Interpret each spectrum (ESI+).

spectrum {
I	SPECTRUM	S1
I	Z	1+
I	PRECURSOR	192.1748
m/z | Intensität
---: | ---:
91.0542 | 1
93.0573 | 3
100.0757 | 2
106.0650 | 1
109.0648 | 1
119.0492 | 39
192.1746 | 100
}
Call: Tentative composition C13H22N+. It comes off at 432 s.

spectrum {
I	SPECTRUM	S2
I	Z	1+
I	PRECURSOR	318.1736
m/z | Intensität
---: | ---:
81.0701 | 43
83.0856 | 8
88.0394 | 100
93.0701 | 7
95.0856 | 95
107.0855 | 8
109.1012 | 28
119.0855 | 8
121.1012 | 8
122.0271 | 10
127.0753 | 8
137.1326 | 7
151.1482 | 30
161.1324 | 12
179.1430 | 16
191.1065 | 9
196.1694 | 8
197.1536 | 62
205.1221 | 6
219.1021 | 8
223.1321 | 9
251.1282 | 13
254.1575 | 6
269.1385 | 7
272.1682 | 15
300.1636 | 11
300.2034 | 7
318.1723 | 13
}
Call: Neutral losses: H2O to 300.1636, CH2O2 to 272.1682. Likely formula C15H27NO4S ([M+H]+, ion C15H28NO4S+). It comes off at 445 s.

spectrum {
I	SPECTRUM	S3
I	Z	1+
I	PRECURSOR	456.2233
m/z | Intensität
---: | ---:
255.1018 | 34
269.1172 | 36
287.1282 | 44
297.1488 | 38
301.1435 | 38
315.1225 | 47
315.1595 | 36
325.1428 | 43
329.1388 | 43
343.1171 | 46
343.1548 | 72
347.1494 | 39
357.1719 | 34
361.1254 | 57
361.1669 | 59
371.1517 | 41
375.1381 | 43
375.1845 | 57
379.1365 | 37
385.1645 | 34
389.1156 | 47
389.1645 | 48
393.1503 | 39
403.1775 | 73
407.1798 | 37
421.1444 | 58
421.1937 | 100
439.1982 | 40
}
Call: Composition C22H34NO9+; not identified further. A better scan would help confirm this. It comes off at 367 s.

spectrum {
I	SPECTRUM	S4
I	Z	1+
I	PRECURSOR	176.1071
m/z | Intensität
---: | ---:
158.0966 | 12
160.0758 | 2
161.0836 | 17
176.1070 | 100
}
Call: Neutral losses: H2O to 158.0966. Likely formula C11H13NO ([M+H]+, ion C11H14NO+). It comes off at 444 s.
Structure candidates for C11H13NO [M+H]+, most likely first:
P-Dimethylaminocinnamaldehyde, CN(C)c1ccc(C=CC=O)cc1: 0.18
2-ethyl-3-methylindol-3-ol, CCC1=Nc2ccccc2C1(C)O: 0.05
other: 0.77

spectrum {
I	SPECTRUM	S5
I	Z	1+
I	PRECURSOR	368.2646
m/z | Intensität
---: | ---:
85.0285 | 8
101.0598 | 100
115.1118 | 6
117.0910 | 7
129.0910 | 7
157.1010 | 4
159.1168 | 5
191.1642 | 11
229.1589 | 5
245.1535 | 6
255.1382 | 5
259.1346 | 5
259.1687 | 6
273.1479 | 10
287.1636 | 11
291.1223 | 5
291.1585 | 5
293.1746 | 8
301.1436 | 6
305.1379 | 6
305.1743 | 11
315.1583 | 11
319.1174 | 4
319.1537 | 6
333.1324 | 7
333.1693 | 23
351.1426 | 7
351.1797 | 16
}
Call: Likely formula C17H34O7 ([M+NH4]+, ion C17H38NO7+). It comes off at 433 s.

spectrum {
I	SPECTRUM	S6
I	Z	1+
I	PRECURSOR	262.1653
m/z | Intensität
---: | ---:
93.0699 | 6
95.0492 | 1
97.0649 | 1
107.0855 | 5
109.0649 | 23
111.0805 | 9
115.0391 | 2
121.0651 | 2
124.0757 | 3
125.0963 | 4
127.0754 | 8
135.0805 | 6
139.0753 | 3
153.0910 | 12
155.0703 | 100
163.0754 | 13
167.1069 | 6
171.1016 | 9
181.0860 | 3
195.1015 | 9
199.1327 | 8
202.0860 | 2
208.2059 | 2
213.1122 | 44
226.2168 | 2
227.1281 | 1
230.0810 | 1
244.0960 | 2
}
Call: Likely formula C12H20O5 ([M+NH4]+, ion C12H24NO5+). Much of the strong signal is not assigned to this ion. It comes off at 393 s.

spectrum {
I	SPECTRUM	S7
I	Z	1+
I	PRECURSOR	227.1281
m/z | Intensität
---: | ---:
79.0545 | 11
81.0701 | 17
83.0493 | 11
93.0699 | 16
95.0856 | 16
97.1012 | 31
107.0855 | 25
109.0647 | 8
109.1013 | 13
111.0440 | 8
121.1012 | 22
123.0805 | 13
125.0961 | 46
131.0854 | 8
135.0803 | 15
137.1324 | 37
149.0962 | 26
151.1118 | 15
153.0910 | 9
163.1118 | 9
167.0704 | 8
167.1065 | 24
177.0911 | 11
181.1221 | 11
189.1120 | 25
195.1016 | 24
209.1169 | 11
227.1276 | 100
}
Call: Neutral losses: CH4O to 195.1016, C2H4O2 to 167.1065, C5H8O4 to 95.0856, C6H10O4 to 81.0701. Composition C12H19O4+; not identified further. A better scan would help confirm this. It comes off at 387 s.

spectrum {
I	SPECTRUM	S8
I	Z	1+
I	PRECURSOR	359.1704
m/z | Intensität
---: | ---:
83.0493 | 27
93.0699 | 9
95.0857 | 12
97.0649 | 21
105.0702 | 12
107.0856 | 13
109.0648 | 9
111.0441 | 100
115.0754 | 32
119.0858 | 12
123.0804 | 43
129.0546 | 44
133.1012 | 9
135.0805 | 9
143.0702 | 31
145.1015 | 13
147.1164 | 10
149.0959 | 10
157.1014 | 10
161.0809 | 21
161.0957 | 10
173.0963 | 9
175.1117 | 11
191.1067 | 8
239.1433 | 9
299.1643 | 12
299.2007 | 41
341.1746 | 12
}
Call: Likely formula C17H26O8 ([M+H]+, ion C17H27O8+). It comes off at 442 s.

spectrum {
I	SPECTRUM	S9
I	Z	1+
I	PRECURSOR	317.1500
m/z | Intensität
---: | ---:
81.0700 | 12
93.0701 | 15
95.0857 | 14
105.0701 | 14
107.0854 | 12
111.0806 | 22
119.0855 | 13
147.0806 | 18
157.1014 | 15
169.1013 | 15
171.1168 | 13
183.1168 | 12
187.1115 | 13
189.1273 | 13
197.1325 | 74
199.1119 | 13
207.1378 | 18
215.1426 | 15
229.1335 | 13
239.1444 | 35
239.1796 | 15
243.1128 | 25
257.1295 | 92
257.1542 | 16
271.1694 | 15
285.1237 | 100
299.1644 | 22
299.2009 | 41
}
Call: Neutral losses: CH4O to 285.1237, C2H4O2 to 257.1295. Tentative composition C17H21N2O4+. The call may need more than this one scan. It comes off at 424 s.

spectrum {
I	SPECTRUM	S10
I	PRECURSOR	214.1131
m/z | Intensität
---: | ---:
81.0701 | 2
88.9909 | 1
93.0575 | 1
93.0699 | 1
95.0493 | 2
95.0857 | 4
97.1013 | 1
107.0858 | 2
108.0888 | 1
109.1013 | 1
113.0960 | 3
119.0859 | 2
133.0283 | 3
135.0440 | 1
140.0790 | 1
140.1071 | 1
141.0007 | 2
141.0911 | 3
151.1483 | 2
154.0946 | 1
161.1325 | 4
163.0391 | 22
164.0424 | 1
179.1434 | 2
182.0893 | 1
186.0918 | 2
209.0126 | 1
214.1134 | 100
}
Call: Fragments with one fitting formula: 151.1483 C11H19+, 140.1071 C8H14NO+. It comes off at 416 s.

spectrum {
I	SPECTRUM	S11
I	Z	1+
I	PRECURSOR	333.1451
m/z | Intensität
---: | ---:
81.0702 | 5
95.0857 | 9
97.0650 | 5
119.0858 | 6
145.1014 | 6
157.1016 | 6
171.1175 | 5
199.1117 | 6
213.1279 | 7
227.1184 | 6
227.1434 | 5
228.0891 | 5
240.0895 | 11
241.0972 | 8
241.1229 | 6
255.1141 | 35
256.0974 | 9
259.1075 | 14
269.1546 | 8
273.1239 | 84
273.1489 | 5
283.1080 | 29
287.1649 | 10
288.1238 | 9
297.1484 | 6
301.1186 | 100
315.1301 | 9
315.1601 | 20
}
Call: Neutral losses: CH4O to 301.1186, C2H4O2 to 273.1239. Likely formula C17H20N2O5 ([M+H]+, ion C17H21N2O5+). It comes off at 371 s.

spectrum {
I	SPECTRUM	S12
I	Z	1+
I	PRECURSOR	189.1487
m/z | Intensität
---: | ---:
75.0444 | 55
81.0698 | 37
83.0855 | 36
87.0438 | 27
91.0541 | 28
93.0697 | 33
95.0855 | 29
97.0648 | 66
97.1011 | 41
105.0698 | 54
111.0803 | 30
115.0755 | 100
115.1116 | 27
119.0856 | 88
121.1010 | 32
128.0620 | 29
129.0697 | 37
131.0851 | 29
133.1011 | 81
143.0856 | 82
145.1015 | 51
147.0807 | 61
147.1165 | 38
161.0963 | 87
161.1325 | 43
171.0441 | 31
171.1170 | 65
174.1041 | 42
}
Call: Likely formula C10H20O3 ([M+H]+, ion C10H21O3+). It comes off at 445 s.

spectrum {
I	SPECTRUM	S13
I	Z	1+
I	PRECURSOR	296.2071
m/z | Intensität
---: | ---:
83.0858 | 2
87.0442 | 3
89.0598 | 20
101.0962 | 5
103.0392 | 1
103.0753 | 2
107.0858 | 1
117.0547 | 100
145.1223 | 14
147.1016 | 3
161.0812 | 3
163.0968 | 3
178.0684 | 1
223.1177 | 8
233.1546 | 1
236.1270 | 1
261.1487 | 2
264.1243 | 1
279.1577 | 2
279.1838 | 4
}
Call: Tentatively methyl 2-[2-[2-(2-butoxyethoxy)ethoxy]ethoxy]acetate, CCCCOCCOCCOCCOCC(=O)OC (C13H26O6, [M+NH4]+). It comes off at 431 s.
Structure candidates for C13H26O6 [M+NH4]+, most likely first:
methyl 2-[2-[2-(2-butoxyethoxy)ethoxy]ethoxy]acetate, CCCCOCCOCCOCCOCC(=O)OC: 0.66
other: 0.34

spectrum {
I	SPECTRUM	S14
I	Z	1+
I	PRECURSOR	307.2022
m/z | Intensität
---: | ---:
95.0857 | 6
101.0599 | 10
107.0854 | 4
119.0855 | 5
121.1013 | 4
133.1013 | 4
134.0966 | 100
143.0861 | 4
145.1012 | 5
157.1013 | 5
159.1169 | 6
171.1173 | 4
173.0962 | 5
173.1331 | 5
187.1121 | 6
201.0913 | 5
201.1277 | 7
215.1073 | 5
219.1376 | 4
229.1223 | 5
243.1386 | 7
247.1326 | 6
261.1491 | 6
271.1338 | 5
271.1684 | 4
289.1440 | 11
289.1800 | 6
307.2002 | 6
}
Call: Tentative composition C17H27N2O3+. It comes off at 372 s.

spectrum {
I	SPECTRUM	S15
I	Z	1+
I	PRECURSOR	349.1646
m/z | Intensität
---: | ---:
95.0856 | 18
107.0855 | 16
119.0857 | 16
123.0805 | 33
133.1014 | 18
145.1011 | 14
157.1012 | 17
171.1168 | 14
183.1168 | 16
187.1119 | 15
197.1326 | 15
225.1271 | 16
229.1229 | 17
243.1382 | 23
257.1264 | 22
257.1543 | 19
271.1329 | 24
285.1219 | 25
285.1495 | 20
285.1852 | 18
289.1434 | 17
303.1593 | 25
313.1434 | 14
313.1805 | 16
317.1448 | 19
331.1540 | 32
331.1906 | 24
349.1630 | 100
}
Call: Neutral losses: H2O to 331.1540, CH2O2 to 303.1593, C2H4O2 to 289.1434, CH2O2 + H2O to 285.1495. Likely formula C19H24O6 ([M+H]+, ion C19H25O6+). It comes off at 426 s.

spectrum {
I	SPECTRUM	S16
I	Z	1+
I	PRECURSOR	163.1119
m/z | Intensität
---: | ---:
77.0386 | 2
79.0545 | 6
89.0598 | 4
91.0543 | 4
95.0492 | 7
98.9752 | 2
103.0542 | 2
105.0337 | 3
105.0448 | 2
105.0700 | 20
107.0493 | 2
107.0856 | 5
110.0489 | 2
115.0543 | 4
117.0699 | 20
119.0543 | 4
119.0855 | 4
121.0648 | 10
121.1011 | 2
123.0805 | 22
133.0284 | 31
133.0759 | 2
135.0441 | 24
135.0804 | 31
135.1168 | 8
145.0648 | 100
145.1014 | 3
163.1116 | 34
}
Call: Neutral losses: C2H4 to 135.0804, C3H6 to 121.0648, C2H6O to 117.0699. Composition C11H15O+; not identified further. It comes off at 436 s.

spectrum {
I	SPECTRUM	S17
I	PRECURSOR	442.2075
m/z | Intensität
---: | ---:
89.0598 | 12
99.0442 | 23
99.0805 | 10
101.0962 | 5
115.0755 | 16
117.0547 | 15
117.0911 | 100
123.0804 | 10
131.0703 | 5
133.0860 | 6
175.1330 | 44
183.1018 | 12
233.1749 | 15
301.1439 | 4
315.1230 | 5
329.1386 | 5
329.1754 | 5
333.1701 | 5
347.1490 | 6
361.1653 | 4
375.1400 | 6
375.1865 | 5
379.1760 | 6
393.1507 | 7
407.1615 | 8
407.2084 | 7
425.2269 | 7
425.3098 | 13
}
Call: Tentative composition C21H32NO9+. It comes off at 428 s.

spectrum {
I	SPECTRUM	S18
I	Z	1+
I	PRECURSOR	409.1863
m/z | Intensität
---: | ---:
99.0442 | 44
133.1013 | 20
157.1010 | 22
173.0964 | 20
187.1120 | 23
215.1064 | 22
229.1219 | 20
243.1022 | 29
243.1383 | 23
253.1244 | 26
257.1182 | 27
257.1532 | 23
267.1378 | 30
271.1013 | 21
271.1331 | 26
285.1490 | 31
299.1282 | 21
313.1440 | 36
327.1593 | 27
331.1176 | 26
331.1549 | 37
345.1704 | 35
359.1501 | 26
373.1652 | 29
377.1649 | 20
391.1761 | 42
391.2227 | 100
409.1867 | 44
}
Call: Neutral losses: H2O to 391.1761, 2 H2O to 373.1652, CH2O2 + H2O to 345.1704, C6H12O6 to 229.1219. Likely formula C21H28O8 ([M+H]+, ion C21H29O8+). It comes off at 369 s.

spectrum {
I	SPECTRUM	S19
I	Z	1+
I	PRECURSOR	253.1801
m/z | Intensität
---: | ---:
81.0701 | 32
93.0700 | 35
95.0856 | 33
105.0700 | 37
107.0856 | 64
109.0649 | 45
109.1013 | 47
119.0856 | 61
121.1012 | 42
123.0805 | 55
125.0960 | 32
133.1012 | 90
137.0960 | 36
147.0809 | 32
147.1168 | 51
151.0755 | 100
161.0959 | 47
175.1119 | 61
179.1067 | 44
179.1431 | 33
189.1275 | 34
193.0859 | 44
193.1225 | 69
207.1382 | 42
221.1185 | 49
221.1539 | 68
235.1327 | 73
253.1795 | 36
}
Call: Neutral losses: CH4O to 221.1539, C2H6O to 207.1382. Likely formula C15H24O3 ([M+H]+, ion C15H25O3+). It comes off at 432 s.

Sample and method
Source given for the study: environmental samples
Instrument: Q Exactive
Preparation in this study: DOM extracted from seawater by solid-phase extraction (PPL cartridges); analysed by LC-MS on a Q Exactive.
Setting: coral reef
Extract: solid-phase extraction (PPL)
Method: Q Exactive LC-MS
Material: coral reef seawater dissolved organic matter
Dataset: DOM - Curacao Coral Reef
